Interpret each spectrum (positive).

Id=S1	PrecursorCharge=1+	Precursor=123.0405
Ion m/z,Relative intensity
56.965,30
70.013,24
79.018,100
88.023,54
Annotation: Reads as magnesium adduct ion (MgC4H7N2O+). (p = 0.75). Retention time: 1.9 min.

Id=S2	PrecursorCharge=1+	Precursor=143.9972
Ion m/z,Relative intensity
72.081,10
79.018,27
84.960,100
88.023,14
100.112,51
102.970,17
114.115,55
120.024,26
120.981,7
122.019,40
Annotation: Low-mass fragments fit 79.018 C5H3O+. Retention time: 2.3 min.

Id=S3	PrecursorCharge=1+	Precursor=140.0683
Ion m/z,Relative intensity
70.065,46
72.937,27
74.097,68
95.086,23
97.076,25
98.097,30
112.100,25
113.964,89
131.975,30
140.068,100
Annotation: Low-mass fragments fit 70.065 C4H8N+. Commonly read as 70.065 (proline immonium), though other structures fit. Retention time: 2.5 min.

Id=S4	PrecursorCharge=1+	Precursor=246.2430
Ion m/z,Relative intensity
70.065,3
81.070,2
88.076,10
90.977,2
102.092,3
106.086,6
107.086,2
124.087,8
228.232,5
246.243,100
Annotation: Mass differences fit H2O to 228.232. Ion formula C14H32NO2+; adduct and structure open. (p = 0.99). Retention time: 2.6 min.
Possible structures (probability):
30% Myristic acid, CCCCCCCCCCCCCC(=O)O as [M+NH4]+
22% 2-[decyl(2-hydroxyethyl)amino]ethanol, CCCCCCCCCCN(CCO)CCO as [M+H]+
48% none of these

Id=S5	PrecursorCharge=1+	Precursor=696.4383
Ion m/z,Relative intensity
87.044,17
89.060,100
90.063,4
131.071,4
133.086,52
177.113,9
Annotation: [M+NH4]+ of C30H62O16, probably HO-PEG15-OH, OCCOCCOCCOCCOCCOCCOCCOCCOCCOCCOCCOCCOCCOCCOCCO. Likely class: Organooxygen compounds. (p = 0.89). Retention time: 2.9 min.
Possible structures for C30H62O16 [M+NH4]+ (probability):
89% HO-PEG15-OH, OCCOCCOCCOCCOCCOCCOCCOCCOCCOCCOCCOCCOCCOCCOCCO
11% none of these

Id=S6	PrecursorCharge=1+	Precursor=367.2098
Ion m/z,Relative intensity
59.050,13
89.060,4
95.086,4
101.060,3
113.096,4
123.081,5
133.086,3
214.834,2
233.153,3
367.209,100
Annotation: Tentatively delta14-9-PhytoF, CCC(O)C=CC(O)C1CC(O)C(CCCCCCCC(=O)O)O1 or a related isomer (C18H32O6, [M+Na]+). This ion alone may not settle the call. (p = 0.57). Retention time: 2.9 min.

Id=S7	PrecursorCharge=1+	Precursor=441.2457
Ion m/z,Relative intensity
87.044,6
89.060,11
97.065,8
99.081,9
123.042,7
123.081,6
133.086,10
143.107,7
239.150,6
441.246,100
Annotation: Tentative composition C21H38NaO8+. This ion alone may not settle the call. (p = 0.73). Retention time: 3.0 min.

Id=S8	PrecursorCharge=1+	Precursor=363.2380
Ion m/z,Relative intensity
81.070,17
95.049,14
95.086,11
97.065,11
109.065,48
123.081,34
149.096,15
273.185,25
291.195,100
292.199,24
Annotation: Fragment formulas: 291.195 C18H27O3+, 123.081 C8H11O+, 109.065 C7H9O+. Likely formula C18H34O7 ([M+H]+, ion C18H35O7+). (p = 0.80). Retention time: 3.0 min.

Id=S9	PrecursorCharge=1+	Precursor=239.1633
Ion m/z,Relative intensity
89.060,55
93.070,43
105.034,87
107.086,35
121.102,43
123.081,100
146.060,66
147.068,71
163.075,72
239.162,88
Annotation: Tentative composition C14H23O3+. (p = 0.59). Retention time: 3.0 min.
Possible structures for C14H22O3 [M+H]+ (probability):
10% 2-[(3S,4R)-4-methyl-2-oxo-3-(3-oxobutyl)cyclohexyl]propanal, CC(=O)CCC1C(=O)C(C(C)C=O)CCC1C
6% 2,6-dimethyl-2,6-bis(2-oxopropyl)cyclohexan-1-one, CC(=O)CC1(C)CCCC(C)(CC(C)=O)C1=O
84% none of these

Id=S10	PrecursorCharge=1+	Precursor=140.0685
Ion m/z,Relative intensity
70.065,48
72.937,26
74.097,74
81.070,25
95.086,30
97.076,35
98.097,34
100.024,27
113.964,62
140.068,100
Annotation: Tentative composition C5H11NNaO2+. The call may need more than this one scan. Retention time: 3.1 min.

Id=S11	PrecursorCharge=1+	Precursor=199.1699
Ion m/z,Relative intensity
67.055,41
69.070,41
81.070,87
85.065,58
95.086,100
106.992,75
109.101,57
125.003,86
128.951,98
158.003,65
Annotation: Likely formula C12H22O2 ([M+H]+, ion C12H23O2+). (p = 0.73). Retention time: 3.1 min.

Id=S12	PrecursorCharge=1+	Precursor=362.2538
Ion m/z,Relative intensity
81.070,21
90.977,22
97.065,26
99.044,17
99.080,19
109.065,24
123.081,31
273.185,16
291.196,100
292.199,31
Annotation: Tentatively delta14-9-PhytoF, CCC(O)C=CC(O)C1CC(O)C(CCCCCCCC(=O)O)O1 or a related isomer (C18H32O6, [M+NH4]+). (p = 0.50). Retention time: 3.3 min.

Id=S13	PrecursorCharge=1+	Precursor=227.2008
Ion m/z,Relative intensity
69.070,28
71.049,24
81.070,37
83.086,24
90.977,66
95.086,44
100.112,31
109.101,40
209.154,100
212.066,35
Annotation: Likely formula C14H26O2 ([M+H]+, ion C14H27O2+). (p = 0.95). Retention time: 3.3 min.

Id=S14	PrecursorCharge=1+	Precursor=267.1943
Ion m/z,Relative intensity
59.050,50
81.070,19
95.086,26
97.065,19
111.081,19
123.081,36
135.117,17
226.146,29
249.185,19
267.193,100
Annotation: Tentative composition C14H28NaO3+. (p = 0.59). Retention time: 3.3 min.

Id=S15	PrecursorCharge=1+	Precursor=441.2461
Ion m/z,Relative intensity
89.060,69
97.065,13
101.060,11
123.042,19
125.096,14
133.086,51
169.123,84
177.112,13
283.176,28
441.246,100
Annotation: Low-mass fragments fit 169.123 C10H17O2+, 133.086 C6H13O3+, 125.096 C8H13O+, 97.065 C6H9O+, 89.060 C4H9O2+. Commonly read as 133.086 (polyethylene glycol unit), 89.060 (polyethylene glycol unit), though other structures fit. Formula candidates: C21H38NaO8+ 0.20. Retention time: 3.3 min.

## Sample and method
Instrument: Q Exactive
Study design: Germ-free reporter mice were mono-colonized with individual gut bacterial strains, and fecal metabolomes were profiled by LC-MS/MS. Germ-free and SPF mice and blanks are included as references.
Run type: blank
Data set: Mono-Colonized GF Reporter Mice
